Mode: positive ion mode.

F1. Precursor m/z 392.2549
86.0964 (54) C5H12N+ | 120.0807 (100) C8H10N+ | 121.0843 (9) | 233.1648 (25) C14H21N2O+ | 245.1854 (8) C12H25N2O3+ | 261.1600 (5) C15H21N2O2+
Annotation: [M+H]+ of C21H33N3O4; a weak lead is Phe-Ile-Leu, CCC(C)C(NC(=O)C(N)Cc1ccccc1)C(=O)NC(CC(C)C)C(=O)O or something close to it. Confidence 0.52. Elutes at 11.1 min.

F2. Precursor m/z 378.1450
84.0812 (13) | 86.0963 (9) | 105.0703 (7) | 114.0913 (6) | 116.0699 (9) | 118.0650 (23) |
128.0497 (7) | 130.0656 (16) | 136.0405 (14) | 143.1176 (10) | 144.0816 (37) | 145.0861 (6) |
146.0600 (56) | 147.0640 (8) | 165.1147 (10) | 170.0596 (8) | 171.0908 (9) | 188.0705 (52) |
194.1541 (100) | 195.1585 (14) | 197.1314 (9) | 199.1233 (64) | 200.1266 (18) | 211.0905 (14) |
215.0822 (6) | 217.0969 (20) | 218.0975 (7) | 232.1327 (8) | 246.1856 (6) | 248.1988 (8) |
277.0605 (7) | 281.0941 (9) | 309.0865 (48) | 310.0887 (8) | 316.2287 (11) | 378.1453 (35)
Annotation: By mass alone: 130.0656 C9H8N+, 128.0497 C9H6N+, 116.0699 C5H10NO2+, 105.0703 C8H9+, 86.0963 C5H12N+, 84.0812 C5H10N+. Commonly read as 130.0656 (indole methylene), though other structures fit. Tentative formulas, best first: C21H20N3O4+ (score 0.11, explains 89%). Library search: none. Elutes at 11.1 min.

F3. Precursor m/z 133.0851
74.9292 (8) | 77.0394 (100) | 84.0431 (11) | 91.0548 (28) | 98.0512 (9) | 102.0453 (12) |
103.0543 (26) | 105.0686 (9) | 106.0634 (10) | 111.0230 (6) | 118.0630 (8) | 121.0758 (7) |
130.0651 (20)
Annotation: Likely formula C6H12O3 ([M+H]+, ion C6H13O3+). Elutes at 11.1 min.

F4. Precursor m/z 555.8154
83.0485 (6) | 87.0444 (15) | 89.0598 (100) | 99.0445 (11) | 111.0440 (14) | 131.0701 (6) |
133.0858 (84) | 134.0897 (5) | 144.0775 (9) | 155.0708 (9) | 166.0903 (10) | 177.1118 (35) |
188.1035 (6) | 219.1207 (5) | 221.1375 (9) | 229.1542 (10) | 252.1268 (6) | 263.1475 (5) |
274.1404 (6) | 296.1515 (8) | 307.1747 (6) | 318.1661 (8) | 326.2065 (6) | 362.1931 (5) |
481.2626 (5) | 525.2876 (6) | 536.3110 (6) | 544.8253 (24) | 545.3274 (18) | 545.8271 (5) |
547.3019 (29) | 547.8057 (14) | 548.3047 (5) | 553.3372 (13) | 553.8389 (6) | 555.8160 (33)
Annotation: By mass alone: 89.0598 C4H9O2+, 87.0444 C4H7O2+. Commonly read as 89.0598 (polyethylene glycol unit), though other structures fit. No confident formula. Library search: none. Elutes at 11.1 min.

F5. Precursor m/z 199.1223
77.0390 (55) C6H5+ | 79.0554 (25) C6H7+ | 81.0714 (4) C6H9+ | 82.0642 (28) C5H8N+ | 84.9599 (4) | 91.0540 (18) C7H7+ |
93.0694 (15) C7H9+ | 98.0607 (6) | 100.0751 (6) | 103.0542 (38) C8H7+ (loss of C5H8N2) | 105.0693 (14) C8H9+ (loss of C5H6N2) | 106.0638 (7) C7H8N+ (loss of C6H7N) |
108.0812 (10) C7H10N+ (loss of C6H5N) | 115.0568 (4) | 117.0577 (17) | 118.0653 (12) C8H8N+ (loss of C5H7N) | 120.0786 (5) | 124.9682 (5) |
128.0621 (10) | 129.0719 (6) | 130.0661 (100) C9H8N+ (loss of C4H7N) | 131.0691 (15) | 132.0811 (8) C9H10N+ (loss of C4H5N) | 135.9424 (4) |
144.0807 (18) | 153.0619 (4) | 154.0649 (36) C11H8N+ (loss of C2H7N) | 155.0689 (6) | 156.0788 (12) | 170.0963 (15) C12H12N+ (loss of CH3N) |
171.0917 (28) C11H11N2+ (loss of C2H4) | 172.0754 (5) | 184.0985 (11) | 199.1232 (71) precursor
Annotation: Likely formula C13H14N2 ([M+H]+, ion C13H15N2+). Confidence 0.83. Elutes at 11.2 min.

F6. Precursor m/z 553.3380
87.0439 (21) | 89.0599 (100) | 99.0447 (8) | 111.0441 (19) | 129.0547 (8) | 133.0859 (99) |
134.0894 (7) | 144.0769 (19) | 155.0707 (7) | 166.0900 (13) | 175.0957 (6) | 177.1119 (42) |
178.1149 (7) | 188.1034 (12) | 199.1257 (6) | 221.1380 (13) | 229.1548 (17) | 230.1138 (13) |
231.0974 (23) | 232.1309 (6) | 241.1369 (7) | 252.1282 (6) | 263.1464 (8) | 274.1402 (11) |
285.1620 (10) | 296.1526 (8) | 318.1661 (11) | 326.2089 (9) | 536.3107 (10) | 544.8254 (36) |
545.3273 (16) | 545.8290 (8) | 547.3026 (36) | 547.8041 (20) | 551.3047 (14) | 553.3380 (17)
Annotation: By mass alone: 89.0599 C4H9O2+, 87.0439 C4H7O2+. Commonly read as 89.0599 (polyethylene glycol unit), though other structures fit. No confident formula. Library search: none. Elutes at 11.2 min.

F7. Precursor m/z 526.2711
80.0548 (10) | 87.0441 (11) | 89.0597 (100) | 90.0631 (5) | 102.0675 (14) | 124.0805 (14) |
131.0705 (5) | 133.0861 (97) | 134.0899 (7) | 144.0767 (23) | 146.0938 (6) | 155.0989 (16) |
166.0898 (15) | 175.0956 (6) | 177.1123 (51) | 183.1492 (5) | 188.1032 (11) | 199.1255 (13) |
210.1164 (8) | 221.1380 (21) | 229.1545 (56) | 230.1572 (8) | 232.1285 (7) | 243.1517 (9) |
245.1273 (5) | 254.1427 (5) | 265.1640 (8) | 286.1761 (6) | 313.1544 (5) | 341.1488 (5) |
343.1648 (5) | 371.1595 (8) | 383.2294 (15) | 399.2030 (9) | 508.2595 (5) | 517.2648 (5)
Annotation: By mass alone: 89.0597 C4H9O2+, 87.0441 C4H7O2+. Commonly read as 89.0597 (polyethylene glycol unit), though other structures fit. No confident formula. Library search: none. Elutes at 11.2 min.

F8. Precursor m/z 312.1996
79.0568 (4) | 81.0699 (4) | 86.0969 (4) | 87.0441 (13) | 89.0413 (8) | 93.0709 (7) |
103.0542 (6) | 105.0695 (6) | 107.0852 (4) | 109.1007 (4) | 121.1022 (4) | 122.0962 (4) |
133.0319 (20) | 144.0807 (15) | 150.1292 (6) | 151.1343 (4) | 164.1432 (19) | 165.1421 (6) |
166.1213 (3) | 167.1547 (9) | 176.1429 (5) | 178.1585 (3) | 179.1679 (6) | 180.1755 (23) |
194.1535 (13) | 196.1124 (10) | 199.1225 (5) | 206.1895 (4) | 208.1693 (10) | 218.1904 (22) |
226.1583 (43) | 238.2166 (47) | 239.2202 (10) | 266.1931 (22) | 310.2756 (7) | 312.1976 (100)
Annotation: Mass differences fit CH2O2 to 266.1931. Tentative formulas, best first: C17H30NO2S+ (score 0.64, explains 84%). If right, neutral C17H29NO2S, [M+H]+. Assuming C17H30NO2S+: fragment formulas: 266.1931 C16H28NS+, 238.2166 C15H28NO+, 226.1583 C16H20N+, 218.1904 C15H24N+, 208.1693 C13H22NO+, 206.1895 C14H24N+, 194.1535 C12H20NO+, 180.1755 C12H22N+, 178.1585 C12H20N+, 176.1429 C12H18N+, 166.1213 C10H16NO+, 164.1432 C11H18N+, 150.1292 C10H16N+, 133.0319 C5H9O2S+, 122.0962 C8H12N+, 121.1022 C9H13+, 109.1007 C8H13+, 107.0852 C8H11+, 105.0695 C8H9+, 103.0542 C8H7+, 93.0709 C7H9+, 89.0413 C4H9S+, 87.0441 C4H7O2+, 86.0969 C5H12N+, 81.0699 C6H9+. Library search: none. Elutes at 11.2 min.

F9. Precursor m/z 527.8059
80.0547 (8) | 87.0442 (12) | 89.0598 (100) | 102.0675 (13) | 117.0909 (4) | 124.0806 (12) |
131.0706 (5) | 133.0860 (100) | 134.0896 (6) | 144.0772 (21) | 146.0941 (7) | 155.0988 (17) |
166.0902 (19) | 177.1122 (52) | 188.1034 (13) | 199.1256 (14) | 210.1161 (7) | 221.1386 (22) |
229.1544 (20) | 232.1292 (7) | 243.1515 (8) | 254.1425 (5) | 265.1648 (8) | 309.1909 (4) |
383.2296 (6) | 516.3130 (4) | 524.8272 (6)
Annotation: By mass alone: 89.0598 C4H9O2+, 87.0442 C4H7O2+. Commonly read as 89.0598 (polyethylene glycol unit), though other structures fit. No confident formula. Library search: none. Elutes at 11.3 min.

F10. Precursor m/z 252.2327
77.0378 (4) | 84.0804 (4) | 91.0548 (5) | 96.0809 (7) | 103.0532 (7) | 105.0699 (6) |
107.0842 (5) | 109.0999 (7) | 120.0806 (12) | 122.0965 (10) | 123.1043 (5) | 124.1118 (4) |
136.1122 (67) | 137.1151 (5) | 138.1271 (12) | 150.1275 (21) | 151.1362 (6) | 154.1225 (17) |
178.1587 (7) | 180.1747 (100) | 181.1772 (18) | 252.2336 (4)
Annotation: By mass alone: 136.1122 C9H14N+, 122.0965 C8H12N+, 96.0809 C6H10N+. Tentative formulas, best first: C16H30NO+ (score 0.45, explains 90%). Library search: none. Elutes at 11.3 min.

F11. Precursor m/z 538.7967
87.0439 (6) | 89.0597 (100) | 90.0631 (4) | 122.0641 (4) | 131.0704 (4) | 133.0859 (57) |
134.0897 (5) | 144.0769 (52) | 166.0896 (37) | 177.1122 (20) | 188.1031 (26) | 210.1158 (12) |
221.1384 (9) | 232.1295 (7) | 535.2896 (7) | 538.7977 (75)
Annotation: By mass alone: 89.0597 C4H9O2+, 87.0439 C4H7O2+. Commonly read as 89.0597 (polyethylene glycol unit), though other structures fit. No confident formula. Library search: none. Elutes at 11.3 min.

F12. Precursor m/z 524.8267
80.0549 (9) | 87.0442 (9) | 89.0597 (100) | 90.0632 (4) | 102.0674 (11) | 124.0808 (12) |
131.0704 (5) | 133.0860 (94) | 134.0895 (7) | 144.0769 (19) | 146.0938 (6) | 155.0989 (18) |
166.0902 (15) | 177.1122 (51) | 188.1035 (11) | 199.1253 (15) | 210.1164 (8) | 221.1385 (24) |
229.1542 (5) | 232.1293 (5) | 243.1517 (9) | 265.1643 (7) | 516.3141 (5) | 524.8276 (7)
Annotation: By mass alone: 89.0597 C4H9O2+, 87.0442 C4H7O2+. Commonly read as 89.0597 (polyethylene glycol unit), though other structures fit. No confident formula. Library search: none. Elutes at 11.3 min.

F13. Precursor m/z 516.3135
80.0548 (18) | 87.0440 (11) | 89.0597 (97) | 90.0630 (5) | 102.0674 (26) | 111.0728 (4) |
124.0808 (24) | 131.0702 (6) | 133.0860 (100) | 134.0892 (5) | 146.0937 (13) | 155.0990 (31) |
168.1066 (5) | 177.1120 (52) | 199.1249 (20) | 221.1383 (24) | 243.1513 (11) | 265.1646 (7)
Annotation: By mass alone: 89.0597 C4H9O2+, 87.0440 C4H7O2+. Commonly read as 89.0597 (polyethylene glycol unit), though other structures fit. No confident formula. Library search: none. Elutes at 11.3 min.

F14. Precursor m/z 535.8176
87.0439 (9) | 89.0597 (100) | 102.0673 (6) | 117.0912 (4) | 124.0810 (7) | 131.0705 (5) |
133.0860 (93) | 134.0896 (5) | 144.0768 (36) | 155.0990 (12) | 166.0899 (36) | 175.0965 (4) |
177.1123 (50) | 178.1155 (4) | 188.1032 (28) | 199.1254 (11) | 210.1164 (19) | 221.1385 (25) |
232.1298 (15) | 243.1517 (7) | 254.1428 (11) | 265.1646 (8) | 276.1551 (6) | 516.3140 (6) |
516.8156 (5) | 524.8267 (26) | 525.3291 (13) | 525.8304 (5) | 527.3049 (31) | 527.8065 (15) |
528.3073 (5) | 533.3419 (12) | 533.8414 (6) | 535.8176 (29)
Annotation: By mass alone: 89.0597 C4H9O2+, 87.0439 C4H7O2+. Commonly read as 89.0597 (polyethylene glycol unit), though other structures fit. No confident formula. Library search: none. Elutes at 11.3 min.

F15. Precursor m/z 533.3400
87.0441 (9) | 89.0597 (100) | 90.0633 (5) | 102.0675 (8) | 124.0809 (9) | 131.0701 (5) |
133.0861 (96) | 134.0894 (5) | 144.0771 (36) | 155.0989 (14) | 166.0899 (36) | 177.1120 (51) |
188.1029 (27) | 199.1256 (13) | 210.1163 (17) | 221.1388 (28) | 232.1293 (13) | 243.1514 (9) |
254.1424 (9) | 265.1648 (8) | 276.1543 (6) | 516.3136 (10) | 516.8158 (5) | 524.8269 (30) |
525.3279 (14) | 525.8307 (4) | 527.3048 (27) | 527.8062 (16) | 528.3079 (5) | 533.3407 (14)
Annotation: By mass alone: 89.0597 C4H9O2+, 87.0441 C4H7O2+. Commonly read as 89.0597 (polyethylene glycol unit), though other structures fit. No confident formula. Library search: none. Elutes at 11.3 min.

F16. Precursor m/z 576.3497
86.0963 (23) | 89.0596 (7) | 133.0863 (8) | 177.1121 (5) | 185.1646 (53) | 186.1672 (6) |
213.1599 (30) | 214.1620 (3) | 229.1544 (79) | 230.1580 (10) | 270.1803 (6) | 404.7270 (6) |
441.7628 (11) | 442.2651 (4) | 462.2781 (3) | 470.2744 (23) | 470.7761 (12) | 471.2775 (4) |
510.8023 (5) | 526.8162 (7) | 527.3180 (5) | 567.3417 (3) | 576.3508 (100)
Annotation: By mass alone: 89.0596 C4H9O2+, 86.0963 C5H12N+. Commonly read as 86.0963 (leucine or isoleucine immonium), though other structures fit. No confident formula. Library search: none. Elutes at 11.4 min.

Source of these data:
Source: Xenorhabdus eapokensis
Instrument: impact
Method: UPLC-ESI-qTOF Impact II, positive mode
Extract: n-butanol extract of XAD-16 resin
Material: bacterial culture extract
Data set: Xenorhabdus eapokensis
